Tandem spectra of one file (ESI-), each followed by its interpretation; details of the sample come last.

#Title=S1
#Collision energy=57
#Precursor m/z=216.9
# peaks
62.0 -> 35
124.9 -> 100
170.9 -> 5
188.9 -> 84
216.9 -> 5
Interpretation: Likely inorganic or metal-containing ion. This scan alone may not settle the call. (p = 0.78). RT 128 s.

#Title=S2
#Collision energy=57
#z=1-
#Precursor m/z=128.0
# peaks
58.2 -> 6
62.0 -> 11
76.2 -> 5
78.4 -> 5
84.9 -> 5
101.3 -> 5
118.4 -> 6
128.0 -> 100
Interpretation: Composition C5H6NO3-; not identified further. This scan alone may not settle the call. RT 140 s.

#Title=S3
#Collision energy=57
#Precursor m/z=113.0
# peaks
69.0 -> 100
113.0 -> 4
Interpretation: [M-H]- of C2HF3O2; best candidate, uncertain: Trifluoroacetic acid, O=C(O)C(F)(F)F. Class: Carboxylic acids and derivatives. This scan alone may not settle the call. (p = 0.53). RT 130 s.
Ranked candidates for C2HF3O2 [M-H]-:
- Trifluoroacetic acid, O=C(O)C(F)(F)F, p=0.53
- 2,2-difluoro-2-hydroxyacetyl fluoride, O=C(F)C(O)(F)F, p=0.06
- difluoromethyl carbonofluoridate, O=C(F)OC(F)F, p=0.03
- something else, p=0.38

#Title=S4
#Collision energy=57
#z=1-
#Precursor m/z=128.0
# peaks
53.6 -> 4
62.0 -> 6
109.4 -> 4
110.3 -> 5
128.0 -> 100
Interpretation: Composition C5H6NO3-; not identified further. This scan alone may not settle the call. RT 135 s.

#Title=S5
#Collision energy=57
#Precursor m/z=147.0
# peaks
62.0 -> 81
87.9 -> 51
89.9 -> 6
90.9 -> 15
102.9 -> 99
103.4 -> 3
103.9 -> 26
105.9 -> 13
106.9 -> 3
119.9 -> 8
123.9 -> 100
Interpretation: Likely inorganic or metal-containing ion. This scan alone may not settle the call. (p = 0.77) The spectrum may be mixed. RT 136 s.

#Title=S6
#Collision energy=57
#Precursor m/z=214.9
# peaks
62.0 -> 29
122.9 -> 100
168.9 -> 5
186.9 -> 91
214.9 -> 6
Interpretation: Likely inorganic or metal-containing ion. This scan alone may not settle the call. (p = 0.78). RT 124 s.

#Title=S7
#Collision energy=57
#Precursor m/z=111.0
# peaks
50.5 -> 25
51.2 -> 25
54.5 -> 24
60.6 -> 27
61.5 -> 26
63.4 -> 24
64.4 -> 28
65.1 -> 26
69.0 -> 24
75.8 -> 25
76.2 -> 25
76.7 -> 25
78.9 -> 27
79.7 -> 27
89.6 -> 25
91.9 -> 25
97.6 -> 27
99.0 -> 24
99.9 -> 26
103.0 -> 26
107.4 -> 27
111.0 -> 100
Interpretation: Composition C4H3N2O2-; not identified further. This scan alone may not settle the call. RT 128 s.

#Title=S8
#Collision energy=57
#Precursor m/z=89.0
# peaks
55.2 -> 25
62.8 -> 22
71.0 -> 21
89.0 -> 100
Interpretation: Composition C3H5O3-; not identified further. This scan alone may not settle the call. RT 135 s.

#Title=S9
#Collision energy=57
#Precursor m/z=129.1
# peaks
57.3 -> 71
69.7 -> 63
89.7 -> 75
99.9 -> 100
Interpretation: Composition C6H9O3-; not identified further. This scan alone may not settle the call. The spectrum may be mixed. RT 135 s.

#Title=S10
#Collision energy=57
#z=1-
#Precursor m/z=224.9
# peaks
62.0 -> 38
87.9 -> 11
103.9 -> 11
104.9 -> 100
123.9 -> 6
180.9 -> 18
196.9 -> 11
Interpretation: Likely inorganic or metal-containing ion. This scan alone may not settle the call. (p = 0.78). RT 125 s.

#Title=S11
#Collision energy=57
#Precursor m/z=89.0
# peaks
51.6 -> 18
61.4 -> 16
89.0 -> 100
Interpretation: Tentative composition C3H5O3-. This scan alone may not settle the call. RT 139 s.

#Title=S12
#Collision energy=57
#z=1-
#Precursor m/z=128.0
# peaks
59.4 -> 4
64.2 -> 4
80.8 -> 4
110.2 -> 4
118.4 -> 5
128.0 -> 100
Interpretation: Composition C5H6NO3-; not identified further. This scan alone may not settle the call. RT 129 s.

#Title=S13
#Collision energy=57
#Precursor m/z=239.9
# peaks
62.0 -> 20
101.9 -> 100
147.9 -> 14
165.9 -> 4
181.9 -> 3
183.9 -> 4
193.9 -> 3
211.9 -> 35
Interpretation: Likely inorganic or metal-containing ion. This scan alone may not settle the call. (p = 0.78). RT 126 s.

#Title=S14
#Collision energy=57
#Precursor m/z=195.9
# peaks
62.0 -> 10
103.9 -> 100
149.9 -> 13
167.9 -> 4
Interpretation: Likely inorganic or metal-containing ion. This scan alone may not settle the call. (p = 0.78). RT 124 s.

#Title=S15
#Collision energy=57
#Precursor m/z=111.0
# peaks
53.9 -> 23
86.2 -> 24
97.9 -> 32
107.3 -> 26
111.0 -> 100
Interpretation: Composition C4H3N2O2-; not identified further. This scan alone may not settle the call. RT 133 s.

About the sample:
Study organism: Eggerthella lenta
MS platform: Thermo Q Exactive HF hybrid Orbitrap
Sample: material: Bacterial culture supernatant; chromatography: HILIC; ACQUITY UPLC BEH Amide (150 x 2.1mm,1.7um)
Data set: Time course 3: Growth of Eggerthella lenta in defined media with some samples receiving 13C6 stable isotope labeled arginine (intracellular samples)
